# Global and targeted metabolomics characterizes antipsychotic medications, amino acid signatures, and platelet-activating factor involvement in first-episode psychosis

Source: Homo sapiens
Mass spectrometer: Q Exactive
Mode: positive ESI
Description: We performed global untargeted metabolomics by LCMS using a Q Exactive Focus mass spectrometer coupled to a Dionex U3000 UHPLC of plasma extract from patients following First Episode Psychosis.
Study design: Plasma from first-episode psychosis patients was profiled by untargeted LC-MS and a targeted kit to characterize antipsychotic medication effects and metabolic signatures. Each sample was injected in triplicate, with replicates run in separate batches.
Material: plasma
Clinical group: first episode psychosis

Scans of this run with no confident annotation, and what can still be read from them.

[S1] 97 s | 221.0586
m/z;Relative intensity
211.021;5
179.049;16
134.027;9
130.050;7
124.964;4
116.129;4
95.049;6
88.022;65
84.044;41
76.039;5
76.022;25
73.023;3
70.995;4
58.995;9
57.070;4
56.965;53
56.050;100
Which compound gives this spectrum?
C7H13N2O4S+; most likely C7H12N2O4S as [M+H]+. No structure assigned. Class: Carboxylic acids and derivatives.
Peak formulas, by exact mass: m/z 56.050 C3H6N+ loss of C4H7NO4S; m/z 57.070 C4H9+ loss of C3H4N2O4S; m/z 58.995 C2H3S+ loss of C5H10N2O4; m/z 76.022 C2H6NS+ loss of C5H7NO4; m/z 76.039 C2H6NO2+ loss of C5H7NO2S; m/z 84.044 C4H6NO+ loss of C3H7NO3S; m/z 88.022 C3H6NS+ loss of C4H7NO4; m/z 95.049 C6H7O+ loss of CH6N2O3S; m/z 130.050 C5H8NO3+ loss of C2H5NOS; m/z 134.027 C4H8NO2S+ loss of C3H5NO2; m/z 179.049 C5H11N2O3S+ loss of C2H2O
Ranked candidates for C7H12N2O4S [M+H]+: CC(=O)SCC(N)C(=O)NCC(=O)O (in silico), p=0.08; 2-[[(2R)-2-acetamido-3-sulfanylpropanoyl]amino]acetic acid, CC(=O)NC(CS)C(=O)NCC(=O)O, p=0.07; NC(CCSC=O)C(=O)NCC(=O)O (in silico), p=0.06; not listed, p=0.79

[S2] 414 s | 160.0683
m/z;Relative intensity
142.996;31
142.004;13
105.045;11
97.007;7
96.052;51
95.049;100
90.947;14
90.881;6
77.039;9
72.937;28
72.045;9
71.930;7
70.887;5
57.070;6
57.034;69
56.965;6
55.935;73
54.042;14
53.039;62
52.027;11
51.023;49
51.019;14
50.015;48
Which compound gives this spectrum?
C7H11O4+; most likely C7H10O4 as [M+H]+. No structure assigned. What was isolated is the M+1 isotope of that ion.

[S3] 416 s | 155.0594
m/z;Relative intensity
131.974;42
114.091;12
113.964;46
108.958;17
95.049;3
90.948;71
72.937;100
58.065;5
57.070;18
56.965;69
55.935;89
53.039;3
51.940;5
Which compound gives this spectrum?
Likely inorganic or metal-containing ion.

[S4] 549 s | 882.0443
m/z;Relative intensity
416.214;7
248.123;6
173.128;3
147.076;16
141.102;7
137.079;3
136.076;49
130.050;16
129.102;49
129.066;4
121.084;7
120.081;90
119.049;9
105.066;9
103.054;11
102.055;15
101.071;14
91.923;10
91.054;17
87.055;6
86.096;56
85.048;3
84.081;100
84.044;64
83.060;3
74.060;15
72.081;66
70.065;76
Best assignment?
By mass alone: 147.076 C5H11N2O3+, 141.102 C7H13N2O+, 136.076 C8H10NO+, 130.050 C5H8NO3+, 129.102 C6H13N2O+, 120.081 C8H10N+, 105.066 C3H9N2O2+, 103.054 C8H7+, 102.055 C4H8NO2+, 101.071 C4H9N2O+, 91.054 C7H7+, 87.055 C3H7N2O+, 86.096 C5H12N+, 84.081 C5H10N+, 84.044 C4H6NO+, 74.060 C3H8NO+, 72.081 C4H10N+, 70.065 C4H8N+. Possible markers: 136.076 (tyrosine immonium), 120.081 (phenylalanine immonium), 91.054 (benzyl or tropylium).
